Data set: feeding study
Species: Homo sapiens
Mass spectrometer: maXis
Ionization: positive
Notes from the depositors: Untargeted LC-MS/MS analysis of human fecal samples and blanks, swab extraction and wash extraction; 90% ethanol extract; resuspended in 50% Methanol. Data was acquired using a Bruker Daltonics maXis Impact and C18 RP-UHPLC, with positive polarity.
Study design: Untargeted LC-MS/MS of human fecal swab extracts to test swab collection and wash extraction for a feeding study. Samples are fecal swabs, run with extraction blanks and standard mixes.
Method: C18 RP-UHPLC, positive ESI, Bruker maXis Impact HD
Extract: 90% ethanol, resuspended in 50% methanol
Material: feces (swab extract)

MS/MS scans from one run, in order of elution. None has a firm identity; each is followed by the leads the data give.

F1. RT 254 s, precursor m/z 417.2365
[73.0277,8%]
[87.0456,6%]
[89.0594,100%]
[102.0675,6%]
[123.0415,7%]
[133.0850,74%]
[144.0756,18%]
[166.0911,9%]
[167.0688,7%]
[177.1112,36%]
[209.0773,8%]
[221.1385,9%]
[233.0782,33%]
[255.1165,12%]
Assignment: By mass alone: 144.0756 C5H10N3O2+, 89.0594 C4H9O2+, 73.0277 C3H5O2+. Often a marker: 89.0594 (polyethylene glycol unit); isomers are possible. No confident formula. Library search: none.

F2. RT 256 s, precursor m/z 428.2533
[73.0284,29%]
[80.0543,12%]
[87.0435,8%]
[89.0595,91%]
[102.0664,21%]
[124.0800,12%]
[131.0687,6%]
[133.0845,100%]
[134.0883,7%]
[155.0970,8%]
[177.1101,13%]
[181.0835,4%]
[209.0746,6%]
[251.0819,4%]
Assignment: By mass alone: 89.0595 C4H9O2+, 87.0435 C4H7O2+, 73.0284 C3H5O2+. Often a marker: 89.0595 (polyethylene glycol unit); isomers are possible. No confident formula. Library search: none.

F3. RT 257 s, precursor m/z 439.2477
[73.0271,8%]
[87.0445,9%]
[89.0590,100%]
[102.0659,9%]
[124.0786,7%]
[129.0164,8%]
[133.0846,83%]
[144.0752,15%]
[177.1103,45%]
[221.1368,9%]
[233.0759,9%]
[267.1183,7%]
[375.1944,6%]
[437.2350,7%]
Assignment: By mass alone: 89.0590 C4H9O2+, 87.0445 C4H7O2+, 73.0271 C3H5O2+. Often a marker: 89.0590 (polyethylene glycol unit); isomers are possible. No confident formula. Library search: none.

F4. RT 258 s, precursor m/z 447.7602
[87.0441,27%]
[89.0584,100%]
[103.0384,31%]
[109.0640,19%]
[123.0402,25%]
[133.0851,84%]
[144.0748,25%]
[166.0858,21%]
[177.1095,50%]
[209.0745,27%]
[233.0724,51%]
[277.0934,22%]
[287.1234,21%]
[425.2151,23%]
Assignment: By mass alone: 103.0384 C4H7O3+, 89.0584 C4H9O2+, 87.0441 C4H7O2+. Often a marker: 89.0584 (polyethylene glycol unit); isomers are possible. No confident formula. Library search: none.

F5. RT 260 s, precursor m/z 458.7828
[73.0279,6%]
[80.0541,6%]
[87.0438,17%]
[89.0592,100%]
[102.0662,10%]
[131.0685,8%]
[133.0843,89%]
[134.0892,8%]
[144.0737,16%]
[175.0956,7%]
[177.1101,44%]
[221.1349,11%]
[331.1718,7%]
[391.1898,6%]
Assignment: By mass alone: 89.0592 C4H9O2+, 87.0438 C4H7O2+, 73.0279 C3H5O2+. Often a marker: 89.0592 (polyethylene glycol unit); isomers are possible. No confident formula. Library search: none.

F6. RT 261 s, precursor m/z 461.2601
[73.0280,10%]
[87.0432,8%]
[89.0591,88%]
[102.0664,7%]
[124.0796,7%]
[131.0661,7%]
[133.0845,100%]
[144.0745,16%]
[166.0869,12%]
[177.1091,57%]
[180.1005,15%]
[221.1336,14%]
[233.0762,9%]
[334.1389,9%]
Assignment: By mass alone: 89.0591 C4H9O2+, 87.0432 C4H7O2+, 73.0280 C3H5O2+. Often a marker: 89.0591 (polyethylene glycol unit); isomers are possible. No confident formula. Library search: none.

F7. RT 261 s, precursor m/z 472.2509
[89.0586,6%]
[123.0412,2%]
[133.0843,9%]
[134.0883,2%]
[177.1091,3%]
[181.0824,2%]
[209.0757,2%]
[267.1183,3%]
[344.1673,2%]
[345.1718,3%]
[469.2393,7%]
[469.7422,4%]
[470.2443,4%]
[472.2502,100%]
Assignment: By mass alone: 89.0586 C4H9O2+. Often a marker: 89.0586 (polyethylene glycol unit); isomers are possible. No confident formula. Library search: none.

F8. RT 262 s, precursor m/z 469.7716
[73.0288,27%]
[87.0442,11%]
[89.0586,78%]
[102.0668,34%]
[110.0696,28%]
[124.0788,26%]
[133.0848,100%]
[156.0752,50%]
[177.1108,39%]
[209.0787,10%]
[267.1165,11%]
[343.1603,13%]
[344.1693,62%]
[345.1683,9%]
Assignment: By mass alone: 89.0586 C4H9O2+, 87.0442 C4H7O2+, 73.0288 C3H5O2+. Often a marker: 89.0586 (polyethylene glycol unit); isomers are possible. No confident formula. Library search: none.

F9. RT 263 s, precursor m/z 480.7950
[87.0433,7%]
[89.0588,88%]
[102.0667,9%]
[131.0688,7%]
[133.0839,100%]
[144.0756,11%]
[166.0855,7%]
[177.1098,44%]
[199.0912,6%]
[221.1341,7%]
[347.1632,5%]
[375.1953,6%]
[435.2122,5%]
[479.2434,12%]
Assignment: By mass alone: 144.0756 C5H10N3O2+, 89.0588 C4H9O2+, 87.0433 C4H7O2+. Often a marker: 89.0588 (polyethylene glycol unit); isomers are possible. No confident formula. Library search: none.

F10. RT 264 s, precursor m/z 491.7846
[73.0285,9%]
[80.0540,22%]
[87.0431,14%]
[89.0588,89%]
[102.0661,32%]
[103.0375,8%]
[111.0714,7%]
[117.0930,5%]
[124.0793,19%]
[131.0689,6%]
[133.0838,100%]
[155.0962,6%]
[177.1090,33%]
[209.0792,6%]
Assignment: By mass alone: 103.0375 C4H7O3+, 89.0588 C4H9O2+, 87.0431 C4H7O2+, 73.0285 C3H5O2+. Often a marker: 89.0588 (polyethylene glycol unit); isomers are possible. No confident formula. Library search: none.

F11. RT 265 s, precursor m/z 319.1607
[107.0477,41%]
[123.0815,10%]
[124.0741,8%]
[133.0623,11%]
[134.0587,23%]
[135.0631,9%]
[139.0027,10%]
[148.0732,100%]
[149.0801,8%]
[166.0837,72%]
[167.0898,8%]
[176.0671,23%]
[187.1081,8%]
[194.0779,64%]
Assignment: By mass alone: 123.0815 C8H11O+. Tentative formulas, best first: C12H23N4O6+, score 0.24. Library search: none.

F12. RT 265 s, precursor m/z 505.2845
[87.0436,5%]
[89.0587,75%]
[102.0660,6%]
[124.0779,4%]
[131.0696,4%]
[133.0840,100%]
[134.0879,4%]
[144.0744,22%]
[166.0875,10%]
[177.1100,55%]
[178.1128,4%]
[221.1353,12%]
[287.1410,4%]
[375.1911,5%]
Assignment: Ion formula C21H45O13+; adduct and structure open. Some main peaks are unassigned, so the spectrum may be mixed.

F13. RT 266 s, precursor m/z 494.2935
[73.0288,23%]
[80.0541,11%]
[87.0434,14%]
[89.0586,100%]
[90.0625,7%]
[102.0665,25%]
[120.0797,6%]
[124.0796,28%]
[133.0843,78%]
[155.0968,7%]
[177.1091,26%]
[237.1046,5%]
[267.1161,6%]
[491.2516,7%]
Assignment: Best ion formula, uncertain: C27H44NO5S+. This scan alone may not settle the call.
Fragment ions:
- 267.1161 C21H15+
- 120.0797 C8H10N+
- 87.0434 C4H7O2+
- 73.0288 C3H5O2+

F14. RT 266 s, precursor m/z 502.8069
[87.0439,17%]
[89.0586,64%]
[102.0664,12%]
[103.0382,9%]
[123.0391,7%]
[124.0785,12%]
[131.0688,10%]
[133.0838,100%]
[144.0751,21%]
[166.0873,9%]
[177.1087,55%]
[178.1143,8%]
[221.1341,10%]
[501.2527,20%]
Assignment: By mass alone: 103.0382 C4H7O3+, 89.0586 C4H9O2+, 87.0439 C4H7O2+. Often a marker: 89.0586 (polyethylene glycol unit); isomers are possible. No confident formula. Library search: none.

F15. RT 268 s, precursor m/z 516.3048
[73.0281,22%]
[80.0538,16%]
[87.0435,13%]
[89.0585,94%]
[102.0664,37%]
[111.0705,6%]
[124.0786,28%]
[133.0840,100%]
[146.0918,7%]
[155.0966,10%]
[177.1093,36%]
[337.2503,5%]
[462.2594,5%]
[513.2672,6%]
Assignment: By mass alone: 89.0585 C4H9O2+, 87.0435 C4H7O2+, 73.0281 C3H5O2+. Often a marker: 89.0585 (polyethylene glycol unit); isomers are possible. No confident formula. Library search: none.

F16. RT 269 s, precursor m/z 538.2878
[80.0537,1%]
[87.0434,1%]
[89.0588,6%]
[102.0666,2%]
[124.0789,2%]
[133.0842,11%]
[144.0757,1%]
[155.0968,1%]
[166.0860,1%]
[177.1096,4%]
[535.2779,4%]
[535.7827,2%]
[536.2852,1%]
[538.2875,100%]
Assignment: By mass alone: 144.0757 C5H10N3O2+, 89.0588 C4H9O2+, 87.0434 C4H7O2+. Often a marker: 89.0588 (polyethylene glycol unit); isomers are possible. No confident formula. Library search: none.

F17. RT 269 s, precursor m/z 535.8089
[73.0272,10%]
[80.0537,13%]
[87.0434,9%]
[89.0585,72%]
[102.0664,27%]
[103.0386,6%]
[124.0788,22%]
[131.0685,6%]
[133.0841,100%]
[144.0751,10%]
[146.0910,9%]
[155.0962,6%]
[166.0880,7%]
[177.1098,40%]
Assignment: By mass alone: 146.0910 C5H12N3O2+, 103.0386 C4H7O3+, 89.0585 C4H9O2+, 87.0434 C4H7O2+, 73.0272 C3H5O2+. Often a marker: 89.0585 (polyethylene glycol unit); isomers are possible. No confident formula. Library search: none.

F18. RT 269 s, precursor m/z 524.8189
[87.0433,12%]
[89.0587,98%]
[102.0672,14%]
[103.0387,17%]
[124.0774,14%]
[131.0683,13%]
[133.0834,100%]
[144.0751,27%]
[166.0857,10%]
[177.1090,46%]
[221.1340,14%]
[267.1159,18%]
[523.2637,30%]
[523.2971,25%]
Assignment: By mass alone: 103.0387 C4H7O3+, 89.0587 C4H9O2+, 87.0433 C4H7O2+. Often a marker: 89.0587 (polyethylene glycol unit); isomers are possible. No confident formula. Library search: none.

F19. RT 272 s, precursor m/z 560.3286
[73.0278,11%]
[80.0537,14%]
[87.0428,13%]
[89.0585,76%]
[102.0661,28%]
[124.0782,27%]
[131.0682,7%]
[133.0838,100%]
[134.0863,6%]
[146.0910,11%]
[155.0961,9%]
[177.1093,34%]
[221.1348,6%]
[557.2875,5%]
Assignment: By mass alone: 146.0910 C5H12N3O2+, 89.0585 C4H9O2+, 87.0428 C4H7O2+, 73.0278 C3H5O2+. Often a marker: 89.0585 (polyethylene glycol unit); isomers are possible. No confident formula. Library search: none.

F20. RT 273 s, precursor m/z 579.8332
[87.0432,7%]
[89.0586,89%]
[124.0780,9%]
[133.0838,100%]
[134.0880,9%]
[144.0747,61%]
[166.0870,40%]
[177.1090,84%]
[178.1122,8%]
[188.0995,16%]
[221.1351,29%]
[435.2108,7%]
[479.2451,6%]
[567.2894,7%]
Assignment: By mass alone: 89.0586 C4H9O2+, 87.0432 C4H7O2+. Often a marker: 89.0586 (polyethylene glycol unit); isomers are possible. No confident formula. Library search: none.

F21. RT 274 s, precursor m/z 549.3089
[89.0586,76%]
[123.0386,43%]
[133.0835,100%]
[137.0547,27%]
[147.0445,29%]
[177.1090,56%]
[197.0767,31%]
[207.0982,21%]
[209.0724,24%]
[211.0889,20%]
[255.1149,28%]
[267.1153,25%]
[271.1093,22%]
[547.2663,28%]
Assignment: Best ion formula, uncertain: C23H49O14+. This scan alone may not settle the call. Some main peaks are unassigned, so the spectrum may be mixed.

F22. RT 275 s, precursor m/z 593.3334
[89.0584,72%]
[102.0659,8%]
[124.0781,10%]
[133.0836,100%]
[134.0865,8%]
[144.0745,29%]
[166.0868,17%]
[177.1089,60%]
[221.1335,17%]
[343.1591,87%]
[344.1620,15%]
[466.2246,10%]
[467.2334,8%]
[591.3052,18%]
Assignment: C33H45N4O6+; most likely C33H44N4O6 as [M+H]+. No structure assigned. Class: Tetrapyrroles and derivatives. This scan alone may not settle the call.
Candidates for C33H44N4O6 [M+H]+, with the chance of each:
- CCC1=C(C)C(=O)NC1CC1=NC(=Cc2[nH]c(CC3NC(=O)C(CC)C3C)c(C)c2CCC(=O)O)C(CCC(=O)O)=C1C (in silico) (0.10)
- CCC=C(C)C(Cc1[nH]c(C=C2N=C(CC3NC(=O)C(C)=C3CC)C(C)=C2CCC(=O)O)c(CCC(=O)O)c1C)NC=O (0.03)
- none of these (0.87)
Fragment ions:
- 467.2334 C30H31N2O3+
- 466.2246 C27H32NO6+
- 343.1591 C14H23N4O6+
- 221.1335 C17H17+
- 166.0868 C9H12NO2+
- 102.0659 C3H8N3O+

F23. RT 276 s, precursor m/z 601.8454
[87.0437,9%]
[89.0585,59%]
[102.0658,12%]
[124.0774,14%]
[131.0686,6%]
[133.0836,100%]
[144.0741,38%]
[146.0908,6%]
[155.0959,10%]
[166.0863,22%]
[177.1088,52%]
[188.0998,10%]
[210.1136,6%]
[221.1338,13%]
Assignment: By mass alone: 89.0585 C4H9O2+, 87.0437 C4H7O2+. Often a marker: 89.0585 (polyethylene glycol unit); isomers are possible. No confident formula. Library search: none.

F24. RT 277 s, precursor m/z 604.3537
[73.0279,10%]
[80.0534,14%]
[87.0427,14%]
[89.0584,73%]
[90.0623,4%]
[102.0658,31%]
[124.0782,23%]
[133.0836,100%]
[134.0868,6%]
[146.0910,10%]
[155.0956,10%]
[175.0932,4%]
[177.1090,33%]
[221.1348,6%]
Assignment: By mass alone: 146.0910 C5H12N3O2+, 89.0584 C4H9O2+, 87.0427 C4H7O2+, 73.0279 C3H5O2+. Often a marker: 89.0584 (polyethylene glycol unit); isomers are possible. No confident formula. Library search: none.

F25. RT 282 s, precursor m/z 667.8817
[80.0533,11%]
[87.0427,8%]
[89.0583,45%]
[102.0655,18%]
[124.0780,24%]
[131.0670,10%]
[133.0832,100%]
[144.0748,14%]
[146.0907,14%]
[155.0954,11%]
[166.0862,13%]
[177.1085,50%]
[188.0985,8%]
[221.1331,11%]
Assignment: By mass alone: 89.0583 C4H9O2+, 87.0427 C4H7O2+. Often a marker: 89.0583 (polyethylene glycol unit); isomers are possible. No confident formula. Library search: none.

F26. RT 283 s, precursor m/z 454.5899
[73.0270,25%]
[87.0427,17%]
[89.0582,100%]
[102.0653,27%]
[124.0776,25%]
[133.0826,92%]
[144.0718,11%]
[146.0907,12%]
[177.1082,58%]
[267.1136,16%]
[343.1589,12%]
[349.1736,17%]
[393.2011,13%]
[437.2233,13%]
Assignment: By mass alone: 102.0653 C3H8N3O+, 87.0427 C4H7O2+, 73.0270 C3H5O2+. No confident formula. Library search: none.

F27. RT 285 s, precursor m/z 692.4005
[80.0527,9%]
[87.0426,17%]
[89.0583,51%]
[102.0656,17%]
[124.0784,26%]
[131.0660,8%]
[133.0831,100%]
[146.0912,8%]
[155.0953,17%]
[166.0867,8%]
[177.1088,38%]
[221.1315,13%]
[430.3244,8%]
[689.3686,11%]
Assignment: By mass alone: 146.0912 C5H12N3O2+, 89.0583 C4H9O2+. Often a marker: 89.0583 (polyethylene glycol unit); isomers are possible. No confident formula. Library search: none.

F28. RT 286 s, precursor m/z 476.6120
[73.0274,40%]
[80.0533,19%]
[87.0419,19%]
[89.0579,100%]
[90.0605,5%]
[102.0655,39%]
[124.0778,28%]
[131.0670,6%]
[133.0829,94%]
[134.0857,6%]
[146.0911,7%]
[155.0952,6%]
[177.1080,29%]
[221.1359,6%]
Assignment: By mass alone: 146.0911 C5H12N3O2+, 73.0274 C3H5O2+. No confident formula. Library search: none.

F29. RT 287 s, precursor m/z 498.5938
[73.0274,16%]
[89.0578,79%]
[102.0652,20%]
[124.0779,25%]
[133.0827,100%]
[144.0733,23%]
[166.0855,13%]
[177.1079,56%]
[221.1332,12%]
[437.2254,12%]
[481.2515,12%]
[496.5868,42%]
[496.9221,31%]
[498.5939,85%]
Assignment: By mass alone: 102.0652 C3H8N3O+, 73.0274 C3H5O2+. No confident formula. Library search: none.
